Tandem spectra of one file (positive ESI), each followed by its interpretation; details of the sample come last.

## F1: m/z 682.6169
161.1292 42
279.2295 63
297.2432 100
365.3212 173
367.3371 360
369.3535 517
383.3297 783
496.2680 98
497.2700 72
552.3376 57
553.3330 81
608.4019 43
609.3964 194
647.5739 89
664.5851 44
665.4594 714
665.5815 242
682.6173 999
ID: Probably CE 18:2;O, C45H76O3, as [M+NH4]+. Retention 9.5 min.
Annotated peaks: m/z 682.6173 C45H80NO3+ (precursor); m/z 647.5739 C45H75O2+ (loss of H2O + NH3); m/z 383.3297 C27H43O+; m/z 369.3535 C27H45+; m/z 367.3371 C27H43+; m/z 365.3212 C27H41+; m/z 297.2432 C18H33O3+

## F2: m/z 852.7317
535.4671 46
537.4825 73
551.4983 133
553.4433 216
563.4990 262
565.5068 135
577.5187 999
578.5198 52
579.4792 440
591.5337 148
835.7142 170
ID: Ion formula probably C51H98NO8+. Retention 9.5 min.
Annotated peaks: m/z 591.5337 C38H71O4+; m/z 579.4792 C32H67O8+; m/z 577.5187 C37H69O4+; m/z 553.4433 C33H61O6+

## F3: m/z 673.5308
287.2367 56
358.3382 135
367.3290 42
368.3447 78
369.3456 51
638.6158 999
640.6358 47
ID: Likely inorganic or metal-containing ion. Retention 9.3 min.

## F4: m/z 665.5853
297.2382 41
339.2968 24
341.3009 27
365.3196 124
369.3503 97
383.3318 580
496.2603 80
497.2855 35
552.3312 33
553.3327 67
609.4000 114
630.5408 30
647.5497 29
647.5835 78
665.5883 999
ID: Tentative formulas, best first: C45H77O3+ 0.20. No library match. Retention 9.6 min.

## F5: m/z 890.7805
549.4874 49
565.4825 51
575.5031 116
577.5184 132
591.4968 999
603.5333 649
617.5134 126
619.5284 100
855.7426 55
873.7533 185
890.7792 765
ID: Ion formula probably C55H104NO7+. Retention 9.6 min.
Annotated peaks: m/z 890.7792 C55H104NO7+ (precursor); m/z 873.7533 C55H101O7+ (loss of NH3); m/z 855.7426 C55H99O6+ (loss of H2O + NH3); m/z 619.5284 C39H71O5+; m/z 617.5134 C39H69O5+; m/z 603.5333 C39H71O4+; m/z 591.4968 C37H67O5+; m/z 577.5184 C37H69O4+; m/z 575.5031 C37H67O4+; m/z 565.4825 C35H65O5+; m/z 549.4874 C35H65O4+

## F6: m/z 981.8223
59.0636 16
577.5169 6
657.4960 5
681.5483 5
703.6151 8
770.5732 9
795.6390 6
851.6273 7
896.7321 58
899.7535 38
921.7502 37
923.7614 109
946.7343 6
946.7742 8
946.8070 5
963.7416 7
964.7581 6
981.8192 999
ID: Ion formula probably C61H109N2O7+. This ion alone may not settle the call. Retention 9.6 min.
Annotated peaks: m/z 981.8192 C61H109N2O7+ (precursor); m/z 923.7614 C58H101NO7+•; m/z 921.7502 C59H101O7+ (loss of C2H8N2); m/z 896.7321 C56H98NO7+ (loss of C5H11N); m/z 681.5483 C44H73O5+

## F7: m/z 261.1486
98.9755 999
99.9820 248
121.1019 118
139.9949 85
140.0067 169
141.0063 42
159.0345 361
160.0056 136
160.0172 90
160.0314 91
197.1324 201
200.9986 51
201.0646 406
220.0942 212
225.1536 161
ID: Mass differences fit CH2O2 + H2O to 197.1324. By mass alone: 121.1019 C9H13+. No formula scored well. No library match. Retention 9.1 min.

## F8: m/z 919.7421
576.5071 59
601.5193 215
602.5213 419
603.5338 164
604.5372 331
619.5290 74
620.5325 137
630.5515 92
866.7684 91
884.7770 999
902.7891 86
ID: Ion formula C57H100NaO7+; adduct and structure open. Class: Glycerolipids. This ion alone may not settle the call. Retention 9.5 min.

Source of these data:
Organism: Homo sapiens
Treatment: BSA-oleate
Dose: 200 µM oleate for 24 h
Medium: delipidated serum DMEM
Material: HuH-7_Lok liver cell line cells
Strain: HuH-7_Lok
Genotype: vector control
Data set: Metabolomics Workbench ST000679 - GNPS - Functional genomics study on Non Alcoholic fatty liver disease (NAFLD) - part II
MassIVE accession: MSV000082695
